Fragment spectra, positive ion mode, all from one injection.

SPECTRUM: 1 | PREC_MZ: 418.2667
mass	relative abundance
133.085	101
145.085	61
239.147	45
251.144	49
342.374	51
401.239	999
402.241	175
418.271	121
Likely formula C17H36O10 ([M+NH4]+, ion C17H40NO10+). tR 2.4 min.
Ranked candidates for C17H36O10 [M+NH4]+: 0.06 OCCOCCOCCOCCOCC(O)COCCOCCOCCO (in silico); 0.05 OCCOCCOCCOCCOCCOCC(O)COCCOCCO (in silico); 0.89 none of these
Assigned peaks: 133.085 C6H13O3+; 145.085 C7H13O3+; 239.147 C10H23O6+; 401.239 C17H37O10+

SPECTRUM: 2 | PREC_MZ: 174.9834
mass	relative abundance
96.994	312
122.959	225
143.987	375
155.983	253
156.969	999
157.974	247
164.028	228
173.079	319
Likely inorganic or metal-containing ion. A better scan would help confirm this. tR 2.4 min.

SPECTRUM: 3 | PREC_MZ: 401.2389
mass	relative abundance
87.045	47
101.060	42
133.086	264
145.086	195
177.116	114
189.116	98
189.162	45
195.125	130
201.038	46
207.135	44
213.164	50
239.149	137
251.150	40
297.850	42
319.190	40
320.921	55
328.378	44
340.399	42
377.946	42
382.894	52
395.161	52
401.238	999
Tentative composition C17H37O10+. tR 2.4 min.
Ranked candidates for C17H36O10 [M+H]+: 0.29 OCCOCCOCCOCC(CO)(COCCO)COCCOCCO; 0.15 COC(O)COCCOCCOCCOCCOCCOCCOCCO; 0.07 OCCOCCOCC(COCCO)(COCCO)COCCOCCO; 0.03 COCC(CO)(CO)COCC(CO)(COC)COCC(CO)(CO)CO; 0.46 none of these
Assigned peaks: 87.045 C4H7O2+; 101.060 C5H9O2+; 133.086 C6H13O3+; 145.086 C7H13O3+; 189.162 C14H21+; 195.125 C8H19O5+; 201.038 C8H9O6+; 213.164 C16H21+; 239.149 C10H23O6+; 251.150 C11H23O6+; 401.238 C17H37O10+ precursor

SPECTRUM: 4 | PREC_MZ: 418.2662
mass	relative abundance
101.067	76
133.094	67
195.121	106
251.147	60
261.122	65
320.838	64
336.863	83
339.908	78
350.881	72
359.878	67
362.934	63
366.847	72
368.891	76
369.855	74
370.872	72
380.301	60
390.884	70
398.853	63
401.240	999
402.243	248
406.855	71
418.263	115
Likely formula C17H36O10 ([M+NH4]+, ion C17H40NO10+). A better scan would help confirm this. tR 2.4 min.
Assigned peaks: 195.121 C8H19O5+; 401.240 C17H37O10+; 418.263 C17H40NO10+ precursor

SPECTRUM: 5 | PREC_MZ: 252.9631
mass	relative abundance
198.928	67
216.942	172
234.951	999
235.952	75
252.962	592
Likely inorganic or metal-containing ion. tR 2.5 min.

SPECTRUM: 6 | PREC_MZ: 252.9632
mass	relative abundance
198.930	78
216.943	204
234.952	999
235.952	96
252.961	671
Likely inorganic or metal-containing ion. tR 2.6 min.

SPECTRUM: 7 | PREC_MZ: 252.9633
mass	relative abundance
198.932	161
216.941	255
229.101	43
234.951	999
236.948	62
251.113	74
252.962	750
Likely inorganic or metal-containing ion. tR 2.7 min.

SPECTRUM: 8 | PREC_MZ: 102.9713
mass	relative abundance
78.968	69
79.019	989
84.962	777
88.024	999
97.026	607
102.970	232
Likely inorganic or metal-containing ion. A better scan would help confirm this. tR 2.7 min.

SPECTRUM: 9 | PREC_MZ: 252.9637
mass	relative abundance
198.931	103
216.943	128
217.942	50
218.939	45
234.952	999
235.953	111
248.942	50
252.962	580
Likely inorganic or metal-containing ion. tR 2.8 min.

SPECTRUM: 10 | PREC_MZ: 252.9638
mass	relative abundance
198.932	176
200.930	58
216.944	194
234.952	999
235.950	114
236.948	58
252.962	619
Likely inorganic or metal-containing ion. tR 2.8 min.

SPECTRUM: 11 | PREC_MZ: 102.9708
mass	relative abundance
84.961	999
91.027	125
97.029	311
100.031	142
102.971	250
Likely inorganic or metal-containing ion. A better scan would help confirm this. tR 2.8 min.

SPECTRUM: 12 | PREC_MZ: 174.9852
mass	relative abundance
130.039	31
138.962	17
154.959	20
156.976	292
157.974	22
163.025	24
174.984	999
Likely inorganic or metal-containing ion. A better scan would help confirm this. tR 2.8 min.

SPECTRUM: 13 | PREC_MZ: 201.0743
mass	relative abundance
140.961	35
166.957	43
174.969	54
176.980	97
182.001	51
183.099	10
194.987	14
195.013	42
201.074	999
Likely inorganic or metal-containing ion. A better scan would help confirm this. tR 2.9 min.

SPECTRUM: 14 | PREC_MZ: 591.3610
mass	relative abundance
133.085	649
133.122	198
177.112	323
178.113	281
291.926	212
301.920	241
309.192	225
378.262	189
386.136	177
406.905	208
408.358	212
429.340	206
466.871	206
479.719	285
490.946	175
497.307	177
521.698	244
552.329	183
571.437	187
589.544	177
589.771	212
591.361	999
[M+H]+ of C26H54O14; a weak lead is HO-PEG13-OH, OCCOCCOCCOCCOCCOCCOCCOCCOCCOCCOCCOCCOCCO or something close to it. Much of the strong signal is not assigned to this ion. tR 3.0 min.

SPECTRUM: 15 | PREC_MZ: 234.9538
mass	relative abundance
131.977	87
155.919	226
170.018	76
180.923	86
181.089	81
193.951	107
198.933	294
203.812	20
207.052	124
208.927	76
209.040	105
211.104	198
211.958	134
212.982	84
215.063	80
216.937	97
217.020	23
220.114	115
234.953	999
Losses from the precursor: 2 H2O to 198.933, 3 H2O to 180.923. tR 3.0 min.

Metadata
Source: Homo sapiens
Mass spectrometer: maXis
Study design: Skin swabs from healthy women were analysed by LC-MS/MS to study chemical changes on facial skin relevant to a beauty product. Samples come from several skin sites (A and B series, sites 01-03) across panelists and plates, with blanks and a reference personal care product.
Preparation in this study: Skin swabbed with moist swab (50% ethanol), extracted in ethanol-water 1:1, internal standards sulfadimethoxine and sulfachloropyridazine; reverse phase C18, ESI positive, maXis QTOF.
Clinical group: healthy
Method: C18 reverse phase, ESI positive, maXis
Extract: ethanol-water 1:1
Material: facial skin swab
Project: Shiseido skin samples
Keywords: skin, beauty products
